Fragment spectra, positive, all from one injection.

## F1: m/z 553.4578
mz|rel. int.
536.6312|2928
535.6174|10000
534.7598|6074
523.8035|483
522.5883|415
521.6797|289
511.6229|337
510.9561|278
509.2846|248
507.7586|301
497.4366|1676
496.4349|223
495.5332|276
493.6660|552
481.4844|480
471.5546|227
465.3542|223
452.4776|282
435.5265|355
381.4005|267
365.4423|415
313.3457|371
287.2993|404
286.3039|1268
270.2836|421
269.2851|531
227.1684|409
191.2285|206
Best ion formula, uncertain: C35H62NaO3+. This ion alone may not settle the call. It comes off at 3740 s.

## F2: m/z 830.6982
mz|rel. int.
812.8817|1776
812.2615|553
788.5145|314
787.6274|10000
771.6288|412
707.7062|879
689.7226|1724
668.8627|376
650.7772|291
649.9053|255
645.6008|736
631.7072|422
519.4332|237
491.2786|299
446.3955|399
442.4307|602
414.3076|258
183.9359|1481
Best ion formula, uncertain: C48H97NO7P+. A better scan would help confirm this. Much of the strong signal is not assigned to this ion. It comes off at 3764 s.

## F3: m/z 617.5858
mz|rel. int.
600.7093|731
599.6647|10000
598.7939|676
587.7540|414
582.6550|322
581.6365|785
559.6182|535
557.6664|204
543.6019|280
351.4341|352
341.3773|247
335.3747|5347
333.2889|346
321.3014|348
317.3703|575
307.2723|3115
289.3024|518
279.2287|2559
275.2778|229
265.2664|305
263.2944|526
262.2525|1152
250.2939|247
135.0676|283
Best ion formula, uncertain: C41H77O3+. A better scan would help confirm this. Much of the strong signal is not assigned to this ion. It comes off at 3791 s.

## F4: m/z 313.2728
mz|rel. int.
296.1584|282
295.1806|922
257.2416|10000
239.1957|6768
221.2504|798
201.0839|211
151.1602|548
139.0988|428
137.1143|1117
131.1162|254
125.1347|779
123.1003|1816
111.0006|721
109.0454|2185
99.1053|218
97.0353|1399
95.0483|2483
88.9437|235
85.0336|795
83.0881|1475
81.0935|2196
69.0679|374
Best ion formula, uncertain: C19H37O3+. A better scan would help confirm this. Much of the strong signal is not assigned to this ion. It comes off at 3785 s.

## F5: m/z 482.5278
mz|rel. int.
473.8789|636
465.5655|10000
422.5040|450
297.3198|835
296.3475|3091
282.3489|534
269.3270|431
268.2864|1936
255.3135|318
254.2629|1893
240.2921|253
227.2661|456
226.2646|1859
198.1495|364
Best ion formula, uncertain: C32H68NO+. A better scan would help confirm this. Much of the strong signal is not assigned to this ion. It comes off at 3751 s.

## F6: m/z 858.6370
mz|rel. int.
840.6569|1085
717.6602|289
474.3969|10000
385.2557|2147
Ion formula C51H89NO7P+; adduct and structure open. Likely class: Glycerophospholipids. A better scan would help confirm this. Estimated probability 0.96. It comes off at 3773 s.

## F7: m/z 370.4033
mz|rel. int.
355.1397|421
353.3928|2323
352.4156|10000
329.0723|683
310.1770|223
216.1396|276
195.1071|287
Ion formula C24H52NO+; adduct and structure open. A better scan would help confirm this. Much of the strong signal is not assigned to this ion. It comes off at 3752 s.

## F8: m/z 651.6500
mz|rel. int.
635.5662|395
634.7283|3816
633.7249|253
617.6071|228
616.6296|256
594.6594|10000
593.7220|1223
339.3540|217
Likely inorganic or metal-containing ion. A better scan would help confirm this. Estimated probability 0.78. It comes off at 3762 s.

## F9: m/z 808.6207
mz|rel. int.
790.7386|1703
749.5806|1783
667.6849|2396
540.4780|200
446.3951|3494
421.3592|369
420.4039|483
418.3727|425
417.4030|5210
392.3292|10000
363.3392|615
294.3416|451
Ion formula C47H87NO7P+; adduct and structure open. A better scan would help confirm this. It comes off at 3746 s.

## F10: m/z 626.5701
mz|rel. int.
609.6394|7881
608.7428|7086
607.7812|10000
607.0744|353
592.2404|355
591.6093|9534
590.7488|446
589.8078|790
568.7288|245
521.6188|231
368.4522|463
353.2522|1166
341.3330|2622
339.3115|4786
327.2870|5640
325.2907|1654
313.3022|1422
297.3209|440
Best ion formula, uncertain: C38H76NO5+. It comes off at 3753 s.

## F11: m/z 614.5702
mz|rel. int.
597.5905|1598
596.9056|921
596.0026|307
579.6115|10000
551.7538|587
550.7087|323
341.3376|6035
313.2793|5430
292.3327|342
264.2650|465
Best ion formula, uncertain: C37H76NO5+. A better scan would help confirm this. Much of the strong signal is not assigned to this ion. It comes off at 3794 s.

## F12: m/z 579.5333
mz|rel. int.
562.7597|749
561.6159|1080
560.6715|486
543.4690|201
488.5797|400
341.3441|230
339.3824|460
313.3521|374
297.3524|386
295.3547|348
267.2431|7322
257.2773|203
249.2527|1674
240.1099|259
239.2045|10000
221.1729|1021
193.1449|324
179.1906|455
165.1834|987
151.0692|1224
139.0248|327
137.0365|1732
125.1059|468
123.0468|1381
Best ion formula, uncertain: C37H71O4+. A better scan would help confirm this. It comes off at 3795 s.

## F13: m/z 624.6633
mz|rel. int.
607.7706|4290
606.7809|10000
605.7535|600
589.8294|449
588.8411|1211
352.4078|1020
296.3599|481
Ion formula C41H86NO2+; adduct and structure open. A better scan would help confirm this. It comes off at 3789 s.

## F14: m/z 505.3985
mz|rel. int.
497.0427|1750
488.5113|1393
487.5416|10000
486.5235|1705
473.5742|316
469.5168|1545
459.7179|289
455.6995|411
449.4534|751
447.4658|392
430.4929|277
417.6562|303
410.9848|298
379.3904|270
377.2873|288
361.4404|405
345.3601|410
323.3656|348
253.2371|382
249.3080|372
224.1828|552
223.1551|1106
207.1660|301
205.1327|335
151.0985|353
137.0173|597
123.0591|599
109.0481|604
Best ion formula, uncertain: C30H53N2O4+. A better scan would help confirm this. Much of the strong signal is not assigned to this ion. It comes off at 3754 s.

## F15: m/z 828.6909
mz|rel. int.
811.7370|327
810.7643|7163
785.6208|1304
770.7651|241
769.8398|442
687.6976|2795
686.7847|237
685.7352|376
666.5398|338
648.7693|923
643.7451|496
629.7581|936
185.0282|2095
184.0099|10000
Best ion formula, uncertain: C48H94NO9+. A better scan would help confirm this. It comes off at 3759 s.

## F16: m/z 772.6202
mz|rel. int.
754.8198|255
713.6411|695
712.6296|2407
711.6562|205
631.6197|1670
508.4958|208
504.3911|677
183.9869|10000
Best ion formula, uncertain: C44H87NO7P+. A better scan would help confirm this. It comes off at 3778 s.

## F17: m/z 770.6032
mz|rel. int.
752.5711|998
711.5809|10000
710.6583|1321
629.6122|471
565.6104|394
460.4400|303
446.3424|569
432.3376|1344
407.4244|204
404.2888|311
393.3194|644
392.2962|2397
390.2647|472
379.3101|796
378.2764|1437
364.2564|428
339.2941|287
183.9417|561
Best ion formula, uncertain: C44H85NO7P+. Much of the strong signal is not assigned to this ion. It comes off at 3739 s.

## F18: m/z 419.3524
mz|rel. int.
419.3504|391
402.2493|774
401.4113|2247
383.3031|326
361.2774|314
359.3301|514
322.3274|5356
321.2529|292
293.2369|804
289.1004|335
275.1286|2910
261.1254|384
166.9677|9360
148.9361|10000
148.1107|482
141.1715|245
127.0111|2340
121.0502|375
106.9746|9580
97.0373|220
Best ion formula, uncertain: C27H47O3+. A better scan would help confirm this. Much of the strong signal is not assigned to this ion. It comes off at 3742 s.

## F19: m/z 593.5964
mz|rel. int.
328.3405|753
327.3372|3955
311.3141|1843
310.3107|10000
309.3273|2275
[M+H]+ of C38H76N2O2; probably CCCCCCCCCCCCCCCCCC(=O)NCCNC(=O)CCCCCCCCCCCCCCCCC or a near isomer. Likely class: Fatty Acyls. Estimated probability 0.75. It comes off at 3759 s.
Peak assignments: 309.3273 C20H41N2+; 310.3107 C20H40NO+; 327.3372 C20H43N2O+
Chance of each structure for C38H76N2O2 [M+H]+: CCCCCCCCCCCCCCCCCC(=O)NCCNC(=O)CCCCCCCCCCCCCCCCC 0.75; not listed 0.25

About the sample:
Species: Homo sapiens
Mass spectrometer: LTQ Orbitrap Velos
Material: Calu-3 2B4 cells
Method: lipidomics, positive mode
Treatment: mock infection
Time: 24 hours
Data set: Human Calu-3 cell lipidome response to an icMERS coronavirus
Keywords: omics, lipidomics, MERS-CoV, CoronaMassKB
